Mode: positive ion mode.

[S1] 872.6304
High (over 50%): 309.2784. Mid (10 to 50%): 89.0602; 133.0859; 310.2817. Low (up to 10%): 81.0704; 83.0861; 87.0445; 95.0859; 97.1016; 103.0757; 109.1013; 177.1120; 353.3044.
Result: Likely formula C44H86O15 ([M+NH4]+, ion C44H90NO15+). Retention time: 8.0 min.
Assigned peaks: 89.0602 C4H9O2+; 103.0757 C5H11O2+; 133.0859 C6H13O3+; 177.1120 C8H17O4+; 309.2784 C20H37O2+
Structure candidates for C44H86O15 [M+NH4]+, most likely first: CCCCCCCCC=CCCCCCCCC(=O)OCCOCCOCCOCCOCCOCCOCCOCCOCCOCCOCCOCCOCCO (in silico), p=0.21; something else, p=0.79

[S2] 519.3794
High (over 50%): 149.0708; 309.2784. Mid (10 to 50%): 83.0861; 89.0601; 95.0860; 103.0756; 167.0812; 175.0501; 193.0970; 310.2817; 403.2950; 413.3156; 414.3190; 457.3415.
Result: Fragments with one fitting formula: 89.0601 C4H9O2+, 83.0861 C6H11+. Candidate ion formulas, none certain: C30H51N2O5+ (91% of fragment height). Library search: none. Retention time: 8.0 min.

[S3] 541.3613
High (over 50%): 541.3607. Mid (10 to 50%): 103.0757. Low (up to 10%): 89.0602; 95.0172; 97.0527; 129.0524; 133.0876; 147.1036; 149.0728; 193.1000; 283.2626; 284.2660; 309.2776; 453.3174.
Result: Best ion formula, uncertain: C26H53O11+. The call may need more than this one scan. Retention time: 8.1 min.
Assigned peaks: 89.0602 C4H9O2+; 103.0757 C5H11O2+; 133.0876 C6H13O3+; 147.1036 C7H15O3+; 193.1000 C15H13+; 283.2626 C18H35O2+; 541.3607 C26H53O11+ precursor

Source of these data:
Organism or sample type: Homo sapiens
Mass spectrometer: Q Exactive
Preparation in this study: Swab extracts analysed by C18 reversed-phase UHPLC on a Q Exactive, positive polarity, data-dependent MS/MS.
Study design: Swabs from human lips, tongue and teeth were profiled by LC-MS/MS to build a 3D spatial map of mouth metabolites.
Material: mouth swab
Method: C18 RP-UHPLC, Q Exactive, positive mode
Study: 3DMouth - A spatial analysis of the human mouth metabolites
